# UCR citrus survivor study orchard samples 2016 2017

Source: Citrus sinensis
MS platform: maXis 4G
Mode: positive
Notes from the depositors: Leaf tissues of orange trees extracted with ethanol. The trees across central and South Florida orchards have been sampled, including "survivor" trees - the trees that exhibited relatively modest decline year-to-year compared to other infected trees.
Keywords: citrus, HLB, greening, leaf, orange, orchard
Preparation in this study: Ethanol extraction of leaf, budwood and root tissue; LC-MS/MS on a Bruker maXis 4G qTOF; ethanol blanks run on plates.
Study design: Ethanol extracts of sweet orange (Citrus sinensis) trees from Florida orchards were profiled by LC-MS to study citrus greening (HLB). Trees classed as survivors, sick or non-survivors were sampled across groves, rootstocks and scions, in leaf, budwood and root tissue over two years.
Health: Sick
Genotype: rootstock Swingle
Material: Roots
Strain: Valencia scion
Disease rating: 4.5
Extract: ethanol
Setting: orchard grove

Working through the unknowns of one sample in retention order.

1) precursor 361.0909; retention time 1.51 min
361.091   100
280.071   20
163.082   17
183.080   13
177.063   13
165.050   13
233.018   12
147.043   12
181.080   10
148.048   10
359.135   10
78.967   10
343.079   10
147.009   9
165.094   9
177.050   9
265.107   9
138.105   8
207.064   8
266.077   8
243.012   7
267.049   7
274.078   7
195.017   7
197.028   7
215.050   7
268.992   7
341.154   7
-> Best ion formula, uncertain: C16H18NaO8+. This scan alone may not settle the call.

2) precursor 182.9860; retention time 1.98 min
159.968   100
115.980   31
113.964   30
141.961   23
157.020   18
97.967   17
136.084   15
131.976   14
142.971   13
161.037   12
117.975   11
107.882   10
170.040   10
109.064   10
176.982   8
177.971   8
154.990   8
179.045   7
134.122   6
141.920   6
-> Reads as inorganic or metal-containing ion. This scan alone may not settle the call.

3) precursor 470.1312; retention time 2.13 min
222.078   100 (C11H12NO4+)
207.062   21
223.079   14
470.127   13 (precursor)
191.092   11 (C8H15O5+)
307.134   9
451.174   8
163.075   7 (C10H11O2+)
127.039   6 (C6H7O3+)
181.043   6
323.083   6
192.148   5
257.042   5 (C14H9O5+)
293.056   5
437.186   5
365.142   5
105.018   4 (C3H5O4+)
233.047   4
164.034   4 (C8H6NO3+)
341.031   4 (C17H9O8+ (C3H15NO4 lost))
292.118   4 (C15H18NO5+ (C5H6O7 lost))
383.085   4
237.178   4
147.119   4
300.072   4
308.040   4
163.015   4
294.146   4
-> C20H24NO12+; most likely C20H23NO12 as [M+H]+. No structure assigned. This scan alone may not settle the call.

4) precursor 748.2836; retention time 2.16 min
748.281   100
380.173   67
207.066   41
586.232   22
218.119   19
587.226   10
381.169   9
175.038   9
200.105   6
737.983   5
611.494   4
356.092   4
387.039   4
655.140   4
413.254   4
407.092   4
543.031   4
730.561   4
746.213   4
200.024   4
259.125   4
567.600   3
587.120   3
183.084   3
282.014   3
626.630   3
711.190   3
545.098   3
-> Losses from the precursor: C6H10O5 to 586.232. Tentative formulas, best first: C36H46NO16+ 0.12. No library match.

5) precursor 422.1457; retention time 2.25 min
134.060   100 (C8H8NO+)
242.120   53
260.096   36
260.128   30 (C15H18NO3+ (C5H6O6 lost))
188.072   27 (C11H10NO2+)
300.087   14 (C16H14NO5+ (C4H10O4 lost))
210.094   12
243.125   10
366.078   10
324.086   9 (C18H14NO5+ (C2H10O4 lost))
86.097   8 (C5H12N+)
192.037   8
272.102   8
85.032   7
131.954   7
261.096   7 (C11H17O7+ (C9H7NO2 lost))
336.086   7 (C19H14NO5+ (CH10O4 lost))
135.062   7
261.143   7
213.082   7
270.071   7
385.112   6
87.044   6 (C4H7O2+)
187.109   6
402.112   6
212.071   6 (C13H10NO2+)
214.084   6
261.045   6
-> Best ion formula, uncertain: C20H24NO9+. This scan alone may not settle the call.

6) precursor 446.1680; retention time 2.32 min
152.072   100 (C8H10NO2+)
284.109   25
429.170   25
134.061   23 (C8H8NO+)
207.063   15
233.078   13
119.094   12
345.172   11
175.083   10
175.003   10
274.086   10
365.156   10
85.032   9
153.075   9
217.068   9
245.108   9
263.146   9 (C12H23O6+ (C7H5NO5 lost))
161.056   9
198.104   9
263.104   9
265.144   9 (C15H21O4+ (C4H7NO7 lost))
187.098   8 (C9H15O4+)
282.137   8
327.131   8
386.018   8
133.050   8 (C5H9O4+)
193.082   8
317.093   8
-> C19H28NO11+; most likely C19H27NO11 as [M+H]+. No structure assigned. This scan alone may not settle the call.
Chance of each structure for C19H27NO11 [M+H]+: 5% Lucuminamide, NC(=O)C(OC1OC(COC2OCC(O)C(O)C2O)C(O)C(O)C1O)c1ccccc1 | 4% CNc1ccccc1C(=O)OC1OC(COC2OCC(O)C(O)C2O)C(O)C(O)C1O (in silico) | 3% CNc1ccccc1C(=O)OC1OC(COC2OCC(O)(CO)C2O)C(O)C(O)C1O (in silico) | 88% other

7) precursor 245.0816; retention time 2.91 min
245.082   100 (precursor)
175.040   50 (C10H7O3+ (C4H6O lost))
227.067   14
199.076   13 (C13H11O2+ (CH2O2 lost))
147.045   9 (C9H7O2+ (C5H6O2 lost))
189.059   8
205.128   7
217.090   6
143.081   6
229.086   6
178.007   5
149.079   5
243.184   5
119.056   5
199.055   5
176.043   4
190.063   4
227.129   4
159.078   4
149.096   4
155.053   4
131.046   4
188.067   4
200.200   4
107.049   3 (C7H7O+ (C7H6O3 lost))
115.055   3 (C9H7+ (C5H6O4 lost))
134.034   3
215.025   3
-> C14H13O4+; most likely C14H12O4 as [M+H]+. No structure assigned. Likely class: Coumarins and derivatives.

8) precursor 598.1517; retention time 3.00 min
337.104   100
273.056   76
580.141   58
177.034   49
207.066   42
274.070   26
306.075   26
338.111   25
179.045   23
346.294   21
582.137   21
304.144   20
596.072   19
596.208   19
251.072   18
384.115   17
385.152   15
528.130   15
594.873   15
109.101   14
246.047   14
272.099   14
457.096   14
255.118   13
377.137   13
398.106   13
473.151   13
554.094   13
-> Losses from the precursor: H2O to 580.141. Tentative formulas, best first: C27H29NNaO13+ 0.54; C29H28NO13+ 0.24. If right, neutral C27H29NO13, [M+Na]+. If C27H29NNaO13+: main product ions: 580.141 C27H27NNaO12+, 554.094 C24H21NNaO13+, 384.115 C13H22NO12+, 272.099 C8H18NO9+, 246.047 C5H12NO10+, 207.066 C11H11O4+, 179.045 C11H8NaO+, 109.101 C8H13+. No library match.
